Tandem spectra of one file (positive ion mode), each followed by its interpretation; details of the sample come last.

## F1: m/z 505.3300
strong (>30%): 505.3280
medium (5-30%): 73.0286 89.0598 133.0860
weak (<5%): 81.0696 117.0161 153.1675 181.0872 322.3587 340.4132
Low-mass fragments fit 133.0860 C6H13O3+, 89.0598 C4H9O2+, 81.0696 C6H9+, 73.0286 C3H5O2+. Often a marker: 133.0860 (polyethylene glycol unit), 89.0598 (polyethylene glycol unit); isomers are possible. Formula: undetermined. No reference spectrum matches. Retention 3.8 min.

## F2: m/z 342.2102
strong (>30%): 87.0441 [C4H7O2+] 296.2037 [C17H30NOS+ loss of CH2O2] 324.1983 [C18H30NO2S+ loss of H2O]
medium (5-30%): 57.0703 [C4H9+] 73.0286 [C3H5O2+] 89.0418 [C4H9S+] 89.0598 106.0685 [C4H12NS+] 131.0708 [C6H11O3+] 137.0958 [C9H13O+] 177.1275 [C12H17O+] 294.2052 [C17H28NO3+ loss of CH4S] 297.2082 342.2124 [C18H32NO3S+ (precursor)]
Best ion formula, uncertain: C18H32NO3S+. Retention 3.8 min.

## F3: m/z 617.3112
strong (>30%): 519.3441 [C32H48NaO4+ loss of H2O4S]
medium (5-30%): 70.0654 163.1481 [C12H19+] 191.1794 [C14H23+] 356.3439 520.3479 537.3541 [C32H50NaO5+ loss of SO3]
weak (<5%): 95.0854 109.1010 135.1167 149.1324 [C11H17+] 354.3368 355.3407 538.3574
Best ion formula, uncertain: C32H50NaO8S+. Retention 4.3 min.

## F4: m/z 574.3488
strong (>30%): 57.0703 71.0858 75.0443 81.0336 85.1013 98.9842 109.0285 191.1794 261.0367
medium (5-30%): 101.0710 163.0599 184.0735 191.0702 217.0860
Low-mass fragments fit 109.0285 C6H5O2+, 101.0710 C4H9N2O+, 85.1013 C6H13+, 81.0336 C5H5O+, 75.0443 C3H7O2+, 71.0858 C5H11+, 57.0703 C4H9+. Formula: undetermined. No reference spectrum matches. Retention 4.3 min.

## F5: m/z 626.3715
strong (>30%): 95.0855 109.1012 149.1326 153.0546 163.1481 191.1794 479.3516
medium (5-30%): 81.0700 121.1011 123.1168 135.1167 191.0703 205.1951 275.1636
Low-mass fragments fit 163.1481 C12H19+, 153.0546 C8H9O3+, 149.1326 C11H17+, 135.1167 C10H15+, 123.1168 C9H15+, 121.1011 C9H13+, 109.1012 C8H13+, 95.0855 C7H11+, 81.0700 C6H9+. Formula: undetermined. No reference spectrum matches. Retention 4.4 min.

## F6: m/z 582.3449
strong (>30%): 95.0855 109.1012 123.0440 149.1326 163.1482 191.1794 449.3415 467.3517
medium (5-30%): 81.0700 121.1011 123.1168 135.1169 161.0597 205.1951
Low-mass fragments fit 163.1482 C12H19+, 149.1326 C11H17+, 135.1169 C10H15+, 123.1168 C9H15+, 121.1011 C9H13+, 109.1012 C8H13+, 95.0855 C7H11+, 81.0700 C6H9+. Formula: undetermined. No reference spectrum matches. Retention 4.3 min.

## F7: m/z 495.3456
strong (>30%): 191.1794 [C14H23+]
medium (5-30%): 95.0855 [C7H11+] 109.1011 [C8H13+] 121.1011 [C9H13+] 135.1168 [C10H15+] 149.1326 [C11H17+] 153.0547 [C8H9O3+] 192.1828
weak (<5%): 81.0700 107.0855 [C8H11+] 137.1327 163.1481 [C12H19+] 191.0705 217.0861
Best ion formula, uncertain: C32H47O4+. Retention 4.4 min.

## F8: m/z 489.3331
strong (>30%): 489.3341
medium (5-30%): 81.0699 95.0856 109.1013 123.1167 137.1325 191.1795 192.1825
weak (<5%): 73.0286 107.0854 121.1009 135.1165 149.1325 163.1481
Low-mass fragments fit 163.1481 C12H19+, 149.1325 C11H17+, 137.1325 C10H17+, 135.1165 C10H15+, 123.1167 C9H15+, 121.1009 C9H13+, 109.1013 C8H13+, 107.0854 C8H11+, 95.0856 C7H11+, 81.0699 C6H9+, 73.0286 C3H5O2+. Formula candidates: C28H45N2O5+ 0.10. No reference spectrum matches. Retention 4.4 min.

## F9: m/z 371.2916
strong (>30%): 371.2923 [C25H39O2+ (precursor)]
medium (5-30%): 73.0287 [C3H5O2+] 85.0285 [C4H5O2+] 89.0597 133.0860
weak (<5%): 81.0700 [C6H9+] 87.0441 [C4H7O2+] 95.0855 [C7H11+] 109.1011 [C8H13+] 123.1171 149.1319 [C11H17+] 177.1122 307.2257 327.2016
Ion C25H39O2+, likely [M+H-2H2O]+ of C25H42O4; structure open. Likely class: Steroids and steroid derivatives. A better scan would help confirm this. Retention 4.3 min.

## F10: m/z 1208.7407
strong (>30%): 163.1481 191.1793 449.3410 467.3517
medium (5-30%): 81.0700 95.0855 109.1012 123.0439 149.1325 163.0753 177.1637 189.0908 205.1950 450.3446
Low-mass fragments fit 163.1481 C12H19+, 149.1325 C11H17+, 109.1012 C8H13+, 95.0855 C7H11+, 81.0700 C6H9+. Formula: undetermined. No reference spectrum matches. Retention 4.4 min.

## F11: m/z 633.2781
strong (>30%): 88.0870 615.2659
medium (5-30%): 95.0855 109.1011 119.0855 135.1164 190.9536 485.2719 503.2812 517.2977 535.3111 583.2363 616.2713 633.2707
Low-mass fragments fit 135.1164 C10H15+, 119.0855 C9H11+, 109.1011 C8H13+, 95.0855 C7H11+, 88.0870 C3H10N3+. Formula: undetermined. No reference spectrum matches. Retention 3.9 min.

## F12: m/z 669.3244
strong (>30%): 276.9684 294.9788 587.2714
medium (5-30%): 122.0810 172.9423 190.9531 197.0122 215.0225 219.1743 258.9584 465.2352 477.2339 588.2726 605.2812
Low-mass fragments fit 122.0810 C4H12NO3+. Formula: undetermined. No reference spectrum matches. Retention 4.6 min.

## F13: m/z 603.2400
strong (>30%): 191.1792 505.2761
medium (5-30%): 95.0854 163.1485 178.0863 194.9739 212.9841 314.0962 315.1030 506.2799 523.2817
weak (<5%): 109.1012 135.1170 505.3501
Low-mass fragments fit 163.1485 C12H19+, 95.0854 C7H11+. Formula: undetermined. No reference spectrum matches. Retention 4.5 min.

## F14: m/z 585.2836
strong (>30%): 487.3180 [C31H44NaO3+ loss of H2O4S] 505.3269 [C31H46NaO4+ loss of SO3]
medium (5-30%): 191.1792 [C14H23+] 488.3217 504.3569 506.3298
weak (<5%): 120.0659 163.0757
Ion C31H46NaO7S+, likely [M+Na]+ of C31H46O7S; structure open. Likely class: Prenol lipids. Retention 3.8 min.

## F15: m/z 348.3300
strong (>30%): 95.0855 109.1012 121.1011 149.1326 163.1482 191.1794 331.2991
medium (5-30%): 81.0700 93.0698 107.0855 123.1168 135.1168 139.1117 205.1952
Low-mass fragments fit 139.1117 C9H15O+, 135.1168 C10H15+, 123.1168 C9H15+, 121.1011 C9H13+, 109.1012 C8H13+, 107.0855 C8H11+, 95.0855 C7H11+, 93.0698 C7H9+, 81.0700 C6H9+. Formula: undetermined. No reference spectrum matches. Retention 4.3 min.

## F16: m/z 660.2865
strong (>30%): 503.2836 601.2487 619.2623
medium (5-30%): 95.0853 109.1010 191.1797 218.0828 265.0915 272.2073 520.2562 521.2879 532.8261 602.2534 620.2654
Low-mass fragments fit 109.1010 C8H13+, 95.0853 C7H11+. Formula: undetermined. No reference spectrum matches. Retention 3.8 min.

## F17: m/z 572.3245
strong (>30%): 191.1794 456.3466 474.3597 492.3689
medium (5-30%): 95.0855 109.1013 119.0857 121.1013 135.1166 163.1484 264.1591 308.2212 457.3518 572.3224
Precursor loses SO3 to 492.3689. Formula candidates: C29H50NO8S+ 0.59. Assuming C29H50NO8S+: main product ions: 492.3689 C29H50NO5+, 474.3597 C29H48NO4+, 308.2212 C18H30NO3+, 264.1591 C15H22NO3+, 191.1794 C14H23+, 163.1484 C12H19+, 135.1166 C10H15+, 121.1013 C9H13+, 119.0857 C9H11+, 109.1013 C8H13+, 95.0855 C7H11+. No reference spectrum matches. Retention 3.8 min.

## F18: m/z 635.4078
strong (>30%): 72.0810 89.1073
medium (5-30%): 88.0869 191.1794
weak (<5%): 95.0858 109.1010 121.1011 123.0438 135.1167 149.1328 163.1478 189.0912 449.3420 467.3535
Low-mass fragments fit 89.1073 C4H13N2+, 88.0869 C3H10N3+, 72.0810 C4H10N+. Formula: undetermined. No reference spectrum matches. Retention 3.9 min.

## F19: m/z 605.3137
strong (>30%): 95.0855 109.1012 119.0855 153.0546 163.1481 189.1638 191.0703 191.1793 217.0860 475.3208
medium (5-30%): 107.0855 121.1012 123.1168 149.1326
Low-mass fragments fit 163.1481 C12H19+, 153.0546 C8H9O3+, 149.1326 C11H17+, 123.1168 C9H15+, 121.1012 C9H13+, 119.0855 C9H11+, 109.1012 C8H13+, 107.0855 C8H11+, 95.0855 C7H11+. Formula: undetermined. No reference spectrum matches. Retention 4.4 min.

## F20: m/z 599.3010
strong (>30%): 469.3062 487.3179 [C31H44NaO3+] 501.3336 [C32H46NaO3+ loss of H2O4S]
medium (5-30%): 95.0856 [C7H11+] 109.1013 [C8H13+] 119.0858 [C9H11+] 121.1011 [C9H13+] 123.0443 [C7H7O2+] 123.1168 [C9H15+] 163.0757 [C10H11O2+] 191.1793 [C14H23+] 488.3218 502.3383 519.3458 [C32H48NaO4+ loss of SO3]
Best ion formula, uncertain: C32H48NaO7S+. Retention 3.9 min.

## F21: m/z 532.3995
strong (>30%): 191.1794 [C14H23+]
medium (5-30%): 81.0700 [C6H9+] 95.0855 [C7H11+] 109.1011 [C8H13+] 121.1011 [C9H13+] 135.1168 [C10H15+] 149.1326 [C11H17+] 153.0546 [C8H9O3+] 163.1481 [C12H19+] 192.1828 193.0859 [C11H13O3+] 479.3517 [C32H47O3+ loss of 2 H2O + NH3] 497.3629 [C32H49O4+ loss of H2O + NH3]
weak (<5%): 123.1167 [C9H15+]
Best ion formula, uncertain: C32H54NO5+. Likely class: Prenol lipids. Retention 4.3 min.
Structure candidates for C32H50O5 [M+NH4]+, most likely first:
  CC1(C)CCC2(C(=O)O)CCC3(C)C(=CCC4C5(C)CCC(OC(=O)CO)C(C)(C)C5CCC43C)C2C1 13%
  CC1(C(=O)O)CCC2(C)CCC3(C)C(=CCC4C5(C)CCC(OCC(=O)O)C(C)(C)C5CCC43C)C2C1 6%
  COC(=O)C12CCC(C(C)=O)C1C1CCC3C4(C)CCC(OC(C)=O)C(C)(C)C4CCC3(C)C1(C)CC2 5%
  other 76%

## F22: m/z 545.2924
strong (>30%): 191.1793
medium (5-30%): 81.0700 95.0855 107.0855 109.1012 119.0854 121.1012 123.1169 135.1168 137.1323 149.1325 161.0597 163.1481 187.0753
Formula candidates: C31H45O6S+ 0.62; C27H45O11+ 0.09. Assuming C31H45O6S+: peaks explained: 191.1793 C14H23+, 187.0753 C12H11O2+, 163.1481 C12H19+, 161.0597 C10H9O2+, 149.1325 C11H17+, 137.1323 C10H17+, 135.1168 C10H15+, 123.1169 C9H15+, 121.1012 C9H13+, 119.0854 C9H11+, 109.1012 C8H13+, 107.0855 C8H11+, 95.0855 C7H11+, 81.0700 C6H9+. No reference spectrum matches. Retention 4.5 min.

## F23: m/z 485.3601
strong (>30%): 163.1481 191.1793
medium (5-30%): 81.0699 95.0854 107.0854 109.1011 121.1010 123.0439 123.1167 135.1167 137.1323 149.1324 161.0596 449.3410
Precursor loses 2 H2O to 449.3410. Formula candidates: C31H49O4+ 0.80. Assuming C31H49O4+: main product ions: 449.3410 C31H45O2+, 191.1793 C14H23+, 163.1481 C12H19+, 161.0596 C10H9O2+, 149.1324 C11H17+, 137.1323 C10H17+, 135.1167 C10H15+, 123.1167 C9H15+, 123.0439 C7H7O2+, 121.1010 C9H13+, 109.1011 C8H13+, 107.0854 C8H11+, 95.0854 C7H11+, 81.0699 C6H9+. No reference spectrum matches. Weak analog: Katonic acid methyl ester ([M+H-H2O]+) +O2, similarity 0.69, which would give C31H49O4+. Retention 4.3 min.

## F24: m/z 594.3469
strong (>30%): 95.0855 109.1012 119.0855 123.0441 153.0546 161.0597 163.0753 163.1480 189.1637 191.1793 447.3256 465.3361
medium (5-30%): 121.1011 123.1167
Low-mass fragments fit 163.1480 C12H19+, 153.0546 C8H9O3+, 123.1167 C9H15+, 123.0441 C7H7O2+, 121.1011 C9H13+, 119.0855 C9H11+, 109.1012 C8H13+, 95.0855 C7H11+. Formula candidates: C32H54NO5P2+ 0.13. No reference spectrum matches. Retention 3.9 min.

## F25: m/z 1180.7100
strong (>30%): 163.1480 [C12H19+] 191.1793 [C14H23+] 449.3411 [C31H45O2+] 467.3517 [C31H47O3+]
medium (5-30%): 81.0700 [C6H9+] 95.0854 [C7H11+] 109.1012 [C8H13+] 123.0440 [C7H7O2+] 123.1167 [C9H15+] 149.1326 [C11H17+] 163.0753 [C10H11O2+] 177.1638 [C13H21+] 189.0909 [C12H13O2+] 205.1950 [C15H25+]
Best ion formula, uncertain: C68H98N3O14+. This ion alone may not settle the call. Retention 4.0 min.

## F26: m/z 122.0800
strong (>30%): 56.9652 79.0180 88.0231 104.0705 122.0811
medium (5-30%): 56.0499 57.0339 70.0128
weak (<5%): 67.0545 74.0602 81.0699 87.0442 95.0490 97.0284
Precursor loses H2O to 104.0705. Low-mass fragments fit 104.0705 C4H10NO2+, 56.0499 C3H6N+. Formula: undetermined. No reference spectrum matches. Retention 4.6 min.

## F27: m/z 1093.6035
strong (>30%): 163.1481 [C12H19+] 191.1793 [C14H23+]
medium (5-30%): 95.0854 [C7H11+] 109.1011 [C8H13+] 121.1012 [C9H13+] 123.0440 [C7H7O2+] 123.1171 [C9H15+] 135.1170 [C10H15+] 149.1324 [C11H17+] 163.0755 [C10H11O2+] 177.1641 [C13H21+] 189.0912 [C12H13O2+] 449.3418 [C31H45O2+] 467.3513 [C31H47O3+]
Best ion formula, uncertain: C62H93O12S2+. This ion alone may not settle the call. Retention 4.1 min.

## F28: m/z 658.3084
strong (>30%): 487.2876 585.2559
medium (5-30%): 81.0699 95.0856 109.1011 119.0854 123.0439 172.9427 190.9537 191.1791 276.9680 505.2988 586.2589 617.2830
Low-mass fragments fit 119.0854 C9H11+, 109.1011 C8H13+, 95.0856 C7H11+, 81.0699 C6H9+. Formula: undetermined. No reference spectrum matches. Retention 4.4 min.

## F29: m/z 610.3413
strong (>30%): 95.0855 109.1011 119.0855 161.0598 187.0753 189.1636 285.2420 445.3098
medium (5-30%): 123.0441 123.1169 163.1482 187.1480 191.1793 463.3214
Low-mass fragments fit 163.1482 C12H19+, 123.1169 C9H15+, 123.0441 C7H7O2+, 119.0855 C9H11+, 109.1011 C8H13+, 95.0855 C7H11+. Formula candidates: C32H54NO6P2+ 0.35. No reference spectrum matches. Retention 3.9 min.

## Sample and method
Source given for the study: environmental samples
Mass spectrometer: Q Exactive
Preparation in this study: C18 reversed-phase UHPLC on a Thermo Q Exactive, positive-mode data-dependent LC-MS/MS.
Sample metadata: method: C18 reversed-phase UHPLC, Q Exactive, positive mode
Data set: EMP 500 Metabolomics
Accession: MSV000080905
